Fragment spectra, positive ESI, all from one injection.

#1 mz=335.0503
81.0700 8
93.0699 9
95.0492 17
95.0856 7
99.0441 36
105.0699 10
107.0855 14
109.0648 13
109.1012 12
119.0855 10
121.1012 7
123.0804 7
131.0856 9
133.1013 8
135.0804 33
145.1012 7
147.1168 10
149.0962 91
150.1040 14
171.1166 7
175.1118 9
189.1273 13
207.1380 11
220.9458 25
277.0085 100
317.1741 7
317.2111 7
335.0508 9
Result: By mass alone: 133.1013 C10H13+, 131.0856 C10H11+, 123.0804 C8H11O+, 121.1012 C9H13+, 119.0855 C9H11+, 109.1012 C8H13+, 109.0648 C7H9O+, 107.0855 C8H11+, 105.0699 C8H9+, 99.0441 C5H7O2+, 95.0856 C7H11+, 95.0492 C6H7O+, 93.0699 C7H9+, 81.0700 C6H9+. Ranked ion formulas (unconfirmed): C17H16ClO3S+ (92% of fragment height). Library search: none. tR 8.3 min.

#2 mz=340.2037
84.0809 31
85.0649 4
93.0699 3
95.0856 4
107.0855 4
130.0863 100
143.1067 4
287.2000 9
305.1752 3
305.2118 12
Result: By mass alone: 130.0863 C6H12NO2+, 84.0809 C5H10N+. Commonly read as 84.0809 (lysine or pipecolate immonium), though other structures fit. Ranked ion formulas (unconfirmed): C19H31ClNO2+ (77% of fragment height). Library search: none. tR 8.8 min.

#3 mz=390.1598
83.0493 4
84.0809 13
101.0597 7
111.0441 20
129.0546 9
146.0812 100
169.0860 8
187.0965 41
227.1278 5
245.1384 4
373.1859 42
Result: By mass alone: 169.0860 C9H13O3+, 146.0812 C6H12NO3+, 129.0546 C6H9O3+, 111.0441 C6H7O2+, 101.0597 C5H9O2+, 84.0809 C5H10N+. Formula: undetermined. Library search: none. tR 9.1 min.

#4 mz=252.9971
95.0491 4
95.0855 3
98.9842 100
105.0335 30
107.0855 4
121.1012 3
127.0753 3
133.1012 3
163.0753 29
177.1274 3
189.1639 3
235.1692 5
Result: Ion formula probably C6H14Cl2O4P+. The selected precursor is its M+2 isotope peak. tR 9.5 min.

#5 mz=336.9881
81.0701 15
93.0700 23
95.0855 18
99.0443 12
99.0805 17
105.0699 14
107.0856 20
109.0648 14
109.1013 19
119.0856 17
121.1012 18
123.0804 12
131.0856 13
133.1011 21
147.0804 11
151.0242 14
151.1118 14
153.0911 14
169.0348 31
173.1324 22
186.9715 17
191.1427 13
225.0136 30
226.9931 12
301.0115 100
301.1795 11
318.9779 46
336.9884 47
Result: Losses from the precursor: H2O to 318.9779, HCl to 301.0115. By mass alone: 133.1011 C10H13+, 131.0856 C10H11+, 123.0804 C8H11O+, 121.1012 C9H13+, 119.0856 C9H11+, 109.1013 C8H13+, 109.0648 C7H9O+, 107.0856 C8H11+, 105.0699 C8H9+, 99.0805 C6H11O+, 99.0443 C5H7O2+, 95.0855 C7H11+, 93.0700 C7H9+, 81.0701 C6H9+. Formula: undetermined. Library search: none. tR 9.2 min.

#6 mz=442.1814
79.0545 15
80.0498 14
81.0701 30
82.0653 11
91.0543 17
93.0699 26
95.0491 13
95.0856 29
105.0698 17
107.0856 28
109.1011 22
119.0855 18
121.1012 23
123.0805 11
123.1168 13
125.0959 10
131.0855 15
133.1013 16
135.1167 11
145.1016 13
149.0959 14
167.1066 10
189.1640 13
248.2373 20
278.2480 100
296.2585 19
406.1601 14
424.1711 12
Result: Losses from the precursor: H2O to 424.1711, 2 H2O to 406.1601. By mass alone: 167.1066 C10H15O2+, 149.0959 C10H13O+, 145.1016 C11H13+, 135.1167 C10H15+, 133.1013 C10H13+, 131.0855 C10H11+, 125.0959 C8H13O+, 123.1168 C9H15+, 123.0805 C8H11O+, 121.1012 C9H13+, 119.0855 C9H11+, 109.1011 C8H13+, 107.0856 C8H11+, 105.0698 C8H9+, 95.0856 C7H11+, 95.0491 C6H7O+, 93.0699 C7H9+, 91.0543 C7H7+, 82.0653 C5H8N+, 81.0701 C6H9+, 80.0498 C5H6N+, 79.0545 C6H7+. Commonly read as 91.0543 (benzyl or tropylium), though other structures fit. Formula: undetermined. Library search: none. tR 8.9 min.

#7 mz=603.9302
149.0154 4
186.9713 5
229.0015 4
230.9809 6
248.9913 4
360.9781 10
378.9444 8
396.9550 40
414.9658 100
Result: Likely inorganic or metal-containing ion. tR 8.3 min.

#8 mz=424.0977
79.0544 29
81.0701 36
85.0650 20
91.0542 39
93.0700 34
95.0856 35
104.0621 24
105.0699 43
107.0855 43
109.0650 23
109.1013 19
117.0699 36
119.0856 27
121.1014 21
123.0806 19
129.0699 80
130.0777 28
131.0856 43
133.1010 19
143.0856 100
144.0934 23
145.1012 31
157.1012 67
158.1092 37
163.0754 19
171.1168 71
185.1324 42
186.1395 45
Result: By mass alone: 171.1168 C13H15+, 157.1012 C12H13+, 145.1012 C11H13+, 143.0856 C11H11+, 133.1010 C10H13+, 131.0856 C10H11+, 129.0699 C10H9+, 123.0806 C8H11O+, 121.1014 C9H13+, 119.0856 C9H11+, 117.0699 C9H9+, 109.1013 C8H13+, 109.0650 C7H9O+, 107.0855 C8H11+, 105.0699 C8H9+, 95.0856 C7H11+, 93.0700 C7H9+, 91.0542 C7H7+, 85.0650 C5H9O+, 81.0701 C6H9+, 79.0544 C6H7+. Commonly read as 91.0542 (benzyl or tropylium), though other structures fit. Formula: undetermined. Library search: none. tR 9.7 min.

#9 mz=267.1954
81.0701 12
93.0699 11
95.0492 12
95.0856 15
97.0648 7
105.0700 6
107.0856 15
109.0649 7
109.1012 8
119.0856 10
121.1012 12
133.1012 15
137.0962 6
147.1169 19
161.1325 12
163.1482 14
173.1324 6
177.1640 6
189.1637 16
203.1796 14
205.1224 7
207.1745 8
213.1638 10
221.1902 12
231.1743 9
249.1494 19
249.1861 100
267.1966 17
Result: C16H27O3+; most likely C16H26O3 as [M+H]+. No structure assigned. tR 9.2 min.
Peak assignments: 267.1966 C16H27O3+ (precursor) | 231.1743 C16H23O+ | 221.1902 C15H25O+ | 213.1638 C16H21+ | 207.1745 C14H23O+ | 205.1224 C13H17O2+ | 203.1796 C15H23+ | 189.1637 C14H21+ | 177.1640 C13H21+ | 173.1324 C13H17+ | 163.1482 C12H19+ | 161.1325 C12H17+ | 147.1169 C11H15+ | 137.0962 C9H13O+ | 133.1012 C10H13+ | 121.1012 C9H13+ | 119.0856 C9H11+ | 109.1012 C8H13+ | 109.0649 C7H9O+ | 107.0856 C8H11+ | 105.0700 C8H9+ | 97.0648 C6H9O+ | 95.0856 C7H11+ | 95.0492 C6H7O+ | 93.0699 C7H9+ | 81.0701 C6H9+

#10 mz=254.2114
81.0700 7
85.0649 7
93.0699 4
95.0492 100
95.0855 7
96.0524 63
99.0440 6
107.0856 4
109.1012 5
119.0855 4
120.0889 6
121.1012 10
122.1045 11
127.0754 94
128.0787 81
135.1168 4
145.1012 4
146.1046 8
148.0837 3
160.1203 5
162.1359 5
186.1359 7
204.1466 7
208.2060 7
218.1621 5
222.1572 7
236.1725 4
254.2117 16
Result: C15H28NO2+; most likely C15H24O2 as [M+NH4]+. No structure assigned. A better scan would help confirm this. tR 9.0 min.
Peak assignments: 254.2117 C15H28NO2+ (precursor) | 208.2060 C14H26N+ | 135.1168 C10H15+ | 127.0754 C7H11O2+ | 121.1012 C9H13+ | 119.0855 C9H11+ | 109.1012 C8H13+ | 99.0440 C5H7O2+ | 95.0855 C7H11+ | 95.0492 C6H7O+ | 85.0649 C5H9O+ | 81.0700 C6H9+
Ranked candidates for C15H24O2 [M+NH4]+: farnesoic acid, CC(C)=CCCC(C)=CCCC(C)=CC(=O)O: 25% | not listed: 75%

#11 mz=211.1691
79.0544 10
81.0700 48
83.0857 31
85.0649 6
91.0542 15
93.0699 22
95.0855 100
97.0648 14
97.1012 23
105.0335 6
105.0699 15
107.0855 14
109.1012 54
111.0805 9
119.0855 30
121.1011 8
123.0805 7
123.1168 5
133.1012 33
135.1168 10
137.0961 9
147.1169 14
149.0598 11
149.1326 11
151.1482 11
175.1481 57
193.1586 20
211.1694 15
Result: Likely the lipid FA 13:1;O (C13H24O3, [M+H-H2O]+). tR 9.4 min.
Peak assignments: 211.1694 C13H23O2+ (precursor) | 193.1586 C13H21O+ | 175.1481 C13H19+ | 151.1482 C11H19+ | 149.1326 C11H17+ | 147.1169 C11H15+ | 137.0961 C9H13O+ | 135.1168 C10H15+ | 133.1012 C10H13+ | 123.1168 C9H15+ | 123.0805 C8H11O+ | 121.1011 C9H13+ | 111.0805 C7H11O+ | 109.1012 C8H13+ | 107.0855 C8H11+ | 105.0699 C8H9+ | 97.1012 C7H13+ | 97.0648 C6H9O+ | 95.0855 C7H11+ | 93.0699 C7H9+ | 91.0542 C7H7+ | 85.0649 C5H9O+ | 83.0857 C6H11+ | 81.0700 C6H9+ | 79.0544 C6H7+

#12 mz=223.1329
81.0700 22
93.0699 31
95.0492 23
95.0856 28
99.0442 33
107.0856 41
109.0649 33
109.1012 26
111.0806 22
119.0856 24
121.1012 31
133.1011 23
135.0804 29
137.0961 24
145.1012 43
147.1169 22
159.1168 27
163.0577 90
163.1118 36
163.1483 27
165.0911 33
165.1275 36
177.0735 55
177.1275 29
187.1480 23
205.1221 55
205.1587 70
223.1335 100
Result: C13H19O3+; most likely C13H18O3 as [M+H]+. No structure assigned. tR 8.3 min.
Peak assignments: 223.1335 C13H19O3+ (precursor) | 205.1221 C13H17O2+ | 177.1275 C12H17O+ | 165.1275 C11H17O+ | 165.0911 C10H13O2+ | 163.1118 C11H15O+ | 159.1168 C12H15+ | 147.1169 C11H15+ | 145.1012 C11H13+ | 137.0961 C9H13O+ | 135.0804 C9H11O+ | 133.1011 C10H13+ | 121.1012 C9H13+ | 119.0856 C9H11+ | 111.0806 C7H11O+ | 109.1012 C8H13+ | 109.0649 C7H9O+ | 107.0856 C8H11+ | 99.0442 C5H7O2+ | 95.0856 C7H11+ | 95.0492 C6H7O+ | 93.0699 C7H9+ | 81.0700 C6H9+

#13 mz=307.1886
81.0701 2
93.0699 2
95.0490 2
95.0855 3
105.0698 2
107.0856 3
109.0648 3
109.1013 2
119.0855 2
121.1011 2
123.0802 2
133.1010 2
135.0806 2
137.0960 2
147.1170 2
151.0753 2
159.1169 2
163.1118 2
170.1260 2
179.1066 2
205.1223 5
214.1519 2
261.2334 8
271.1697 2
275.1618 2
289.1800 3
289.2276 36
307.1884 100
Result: Ion formula probably C16H28NaO4+. tR 9.0 min.

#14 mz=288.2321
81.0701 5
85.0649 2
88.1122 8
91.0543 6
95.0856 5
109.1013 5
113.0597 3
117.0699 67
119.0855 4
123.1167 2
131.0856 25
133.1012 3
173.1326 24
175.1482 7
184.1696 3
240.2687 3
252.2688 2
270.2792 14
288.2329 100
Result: C19H30NO+; most likely C19H29NO as [M+H]+. No structure assigned. tR 9.5 min.
Peak assignments: 288.2329 C19H30NO+ (precursor) | 184.1696 C11H22NO+ | 175.1482 C13H19+ | 173.1326 C13H17+ | 133.1012 C10H13+ | 131.0856 C10H11+ | 119.0855 C9H11+ | 117.0699 C9H9+ | 109.1013 C8H13+ | 95.0856 C7H11+ | 91.0543 C7H7+ | 88.1122 C5H14N+ | 81.0701 C6H9+

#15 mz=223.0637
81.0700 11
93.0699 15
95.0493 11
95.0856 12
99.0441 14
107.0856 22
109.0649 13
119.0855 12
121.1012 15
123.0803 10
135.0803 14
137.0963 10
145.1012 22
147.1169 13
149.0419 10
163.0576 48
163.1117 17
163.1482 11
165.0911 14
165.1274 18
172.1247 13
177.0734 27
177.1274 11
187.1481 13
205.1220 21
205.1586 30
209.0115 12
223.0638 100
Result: By mass alone: 135.0803 C9H11O+, 119.0855 C9H11+, 109.0649 C7H9O+, 107.0856 C8H11+, 99.0441 C5H7O2+, 95.0856 C7H11+, 95.0493 C6H7O+, 93.0699 C7H9+, 81.0700 C6H9+. Formula: undetermined. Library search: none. tR 8.3 min.

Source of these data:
Source given for the study: environmental samples
Mass spectrometer: Q Exactive
Study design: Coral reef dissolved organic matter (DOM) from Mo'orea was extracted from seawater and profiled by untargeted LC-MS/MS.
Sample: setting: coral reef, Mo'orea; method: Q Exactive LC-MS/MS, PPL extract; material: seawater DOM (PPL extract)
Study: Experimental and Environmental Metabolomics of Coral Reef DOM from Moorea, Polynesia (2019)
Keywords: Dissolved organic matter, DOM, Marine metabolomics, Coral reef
